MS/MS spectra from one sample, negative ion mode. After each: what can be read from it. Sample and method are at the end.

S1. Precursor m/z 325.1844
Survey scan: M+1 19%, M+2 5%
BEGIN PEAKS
x=170.0039; abundance=2
x=183.0118; abundance=44; label=C8H7O3S-
x=184.0199; abundance=6; label=C8H8O3S-•
x=197.0275; abundance=3; label=C9H9O3S-
x=325.1841; abundance=100; label=C18H29O3S- (precursor)
END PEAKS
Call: [M-H]- of C18H30O3S; a weak lead is 4-dodecan-6-ylbenzenesulfonic acid, CCCCCCC(CCCCC)c1ccc(S(=O)(=O)O)cc1 or something close to it. Likely class: Benzene and substituted derivatives. (p = 0.52). RT = 9.4 min Collision energy 35.
Structure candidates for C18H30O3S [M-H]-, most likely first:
- 4-dodecan-3-ylbenzenesulfonic acid, CCCCCCCCCC(CC)c1ccc(S(=O)(=O)O)cc1: 30%
- 4-dodecan-2-ylbenzenesulfonic acid, CCCCCCCCCCC(C)c1ccc(S(=O)(=O)O)cc1: 9%
- 4-dodecan-6-ylbenzenesulfonic acid, CCCCCCC(CCCCC)c1ccc(S(=O)(=O)O)cc1: 3%
- 4-(4,6,8-trimethylnonan-3-yl)benzenesulfonic acid, CCC(c1ccc(S(=O)(=O)O)cc1)C(C)CC(C)CC(C)C: 3%
- something else: 55%

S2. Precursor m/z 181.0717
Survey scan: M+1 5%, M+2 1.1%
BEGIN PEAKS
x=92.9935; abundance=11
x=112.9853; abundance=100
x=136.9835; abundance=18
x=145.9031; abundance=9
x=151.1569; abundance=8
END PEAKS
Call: Ion formula probably C6H13O6-. A better scan would help confirm this. Much of the strong signal is not assigned to this ion. RT = 9.4 min Collision energy 35.

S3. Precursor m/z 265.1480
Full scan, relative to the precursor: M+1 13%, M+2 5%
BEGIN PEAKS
x=79.9570; abundance=5
x=96.9598; abundance=100; label=HO4S-
x=265.1476; abundance=60; label=C12H25O4S- (precursor)
END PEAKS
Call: [M-H]- of C12H26O4S; probably Dodecyl sulfate, CCCCCCCCCCCCOS(=O)(=O)O or a near isomer. (p = 0.80). RT = 9.4 min Collision energy 35.
Structure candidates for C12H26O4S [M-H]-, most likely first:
- Dodecyl sulfate, CCCCCCCCCCCCOS(=O)(=O)O: 80%
- something else: 20%

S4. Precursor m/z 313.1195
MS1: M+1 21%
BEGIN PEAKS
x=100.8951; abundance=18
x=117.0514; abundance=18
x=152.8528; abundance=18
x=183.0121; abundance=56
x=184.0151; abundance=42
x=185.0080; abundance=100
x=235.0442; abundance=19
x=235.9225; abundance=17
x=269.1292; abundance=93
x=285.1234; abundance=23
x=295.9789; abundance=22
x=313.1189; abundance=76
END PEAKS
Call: Ion formula C17H17N2O4-; adduct and structure open. A better scan would help confirm this. RT = 9.4 min Collision energy 35.

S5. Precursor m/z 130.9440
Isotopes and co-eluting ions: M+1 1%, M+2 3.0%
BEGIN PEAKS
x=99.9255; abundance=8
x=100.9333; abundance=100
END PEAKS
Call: Likely inorganic or metal-containing ion. (p = 0.80). RT = 9.4 min Collision energy 35.

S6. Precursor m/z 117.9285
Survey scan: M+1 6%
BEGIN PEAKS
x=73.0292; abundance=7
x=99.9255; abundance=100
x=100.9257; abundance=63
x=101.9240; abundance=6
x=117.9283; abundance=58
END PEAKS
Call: Likely inorganic or metal-containing ion. (p = 0.80). RT = 9.4 min Collision energy 35.

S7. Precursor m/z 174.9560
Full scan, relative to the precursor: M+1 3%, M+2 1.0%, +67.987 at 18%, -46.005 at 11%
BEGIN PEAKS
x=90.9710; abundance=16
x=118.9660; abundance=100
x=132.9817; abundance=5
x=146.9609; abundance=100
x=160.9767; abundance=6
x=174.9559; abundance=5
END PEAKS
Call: Probably not a sample metabolite as such: calcium adduct ion, CaC3H3O6-. (p = 0.89). RT = 9.4 min Collision energy 35.

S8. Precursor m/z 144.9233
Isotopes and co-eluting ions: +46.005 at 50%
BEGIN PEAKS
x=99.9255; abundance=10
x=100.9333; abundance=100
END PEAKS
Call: Likely inorganic or metal-containing ion. (p = 0.80). RT = 9.4 min Collision energy 35.

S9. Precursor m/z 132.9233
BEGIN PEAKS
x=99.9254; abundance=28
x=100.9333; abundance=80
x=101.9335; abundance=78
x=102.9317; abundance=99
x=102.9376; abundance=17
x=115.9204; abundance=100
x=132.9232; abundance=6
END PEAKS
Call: Likely inorganic or metal-containing ion. (p = 0.80). RT = 9.3 min Collision energy 35.

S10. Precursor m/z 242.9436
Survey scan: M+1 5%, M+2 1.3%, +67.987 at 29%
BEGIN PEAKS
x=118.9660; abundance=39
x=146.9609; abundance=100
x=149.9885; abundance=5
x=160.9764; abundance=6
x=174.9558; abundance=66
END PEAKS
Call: Likely inorganic or metal-containing ion. A better scan would help confirm this. (p = 0.78). RT = 9.4 min Collision energy 35.

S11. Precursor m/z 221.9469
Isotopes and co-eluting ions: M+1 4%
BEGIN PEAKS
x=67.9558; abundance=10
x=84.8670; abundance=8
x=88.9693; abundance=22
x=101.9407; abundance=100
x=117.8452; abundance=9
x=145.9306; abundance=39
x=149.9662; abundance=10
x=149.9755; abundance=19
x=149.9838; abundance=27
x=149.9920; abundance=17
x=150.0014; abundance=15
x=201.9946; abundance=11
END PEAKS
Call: Likely inorganic or metal-containing ion. (p = 0.80). RT = 9.3 min Collision energy 35.

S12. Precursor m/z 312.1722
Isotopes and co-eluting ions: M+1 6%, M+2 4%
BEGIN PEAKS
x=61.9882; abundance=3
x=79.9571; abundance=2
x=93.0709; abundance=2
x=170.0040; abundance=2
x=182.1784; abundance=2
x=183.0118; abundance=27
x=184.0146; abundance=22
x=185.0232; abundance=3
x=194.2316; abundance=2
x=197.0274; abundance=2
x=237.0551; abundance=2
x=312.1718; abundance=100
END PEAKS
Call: Ion formula C17H27O3S-; adduct and structure open. What was isolated is the M+1 isotope of that ion. (p = 0.98). RT = 9.4 min Collision energy 35.

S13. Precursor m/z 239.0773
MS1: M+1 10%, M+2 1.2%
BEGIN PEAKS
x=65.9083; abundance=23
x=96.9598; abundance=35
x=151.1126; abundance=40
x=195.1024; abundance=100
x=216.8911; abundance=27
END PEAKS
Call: Ion formula C8H15O8-; adduct and structure open. A better scan would help confirm this. Much of the strong signal is not assigned to this ion. RT = 9.4 min Collision energy 35.

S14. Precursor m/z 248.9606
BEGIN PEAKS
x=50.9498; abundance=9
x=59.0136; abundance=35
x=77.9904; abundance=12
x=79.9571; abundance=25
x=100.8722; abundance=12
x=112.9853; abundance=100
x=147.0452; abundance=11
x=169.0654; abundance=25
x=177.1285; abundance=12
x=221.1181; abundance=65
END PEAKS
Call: Probably not a sample metabolite as such: salt cluster ion, C4H2O6F3Na2-. (p = 0.97) The spectrum may be mixed. RT = 9.3 min Collision energy 35.

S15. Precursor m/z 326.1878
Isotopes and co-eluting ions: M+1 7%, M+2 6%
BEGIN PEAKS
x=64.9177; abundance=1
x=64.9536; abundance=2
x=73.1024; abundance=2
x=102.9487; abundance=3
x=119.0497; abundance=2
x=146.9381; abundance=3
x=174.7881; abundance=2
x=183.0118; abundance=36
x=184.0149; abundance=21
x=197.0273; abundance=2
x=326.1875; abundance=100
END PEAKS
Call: [M-H]- of C18H30O3S; a weak lead is 4-dodecan-6-ylbenzenesulfonic acid, CCCCCCC(CCCCC)c1ccc(S(=O)(=O)O)cc1 or something close to it. What was isolated is the M+1 isotope of that ion. (p = 0.51). RT = 9.4 min Collision energy 35.

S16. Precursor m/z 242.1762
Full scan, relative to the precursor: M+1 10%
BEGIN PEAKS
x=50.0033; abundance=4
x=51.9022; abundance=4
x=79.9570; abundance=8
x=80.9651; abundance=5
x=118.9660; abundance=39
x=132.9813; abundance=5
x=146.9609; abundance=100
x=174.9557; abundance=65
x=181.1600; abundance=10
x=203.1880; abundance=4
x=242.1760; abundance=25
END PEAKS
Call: C13H24NO3-; most likely C13H25NO3 as [M-H]-. No structure assigned. Much of the strong signal is not assigned to this ion. RT = 9.4 min Collision energy 35.

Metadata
Organism: Homo sapiens
Mass spectrometer: Thermo Fusion Tribrid Orbitrap
Preparation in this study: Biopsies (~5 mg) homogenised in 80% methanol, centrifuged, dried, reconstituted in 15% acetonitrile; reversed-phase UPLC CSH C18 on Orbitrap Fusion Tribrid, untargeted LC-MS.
Material: colon biopsy
Treatment: before FMT-AID
Clinical group: ulcerative colitis
Run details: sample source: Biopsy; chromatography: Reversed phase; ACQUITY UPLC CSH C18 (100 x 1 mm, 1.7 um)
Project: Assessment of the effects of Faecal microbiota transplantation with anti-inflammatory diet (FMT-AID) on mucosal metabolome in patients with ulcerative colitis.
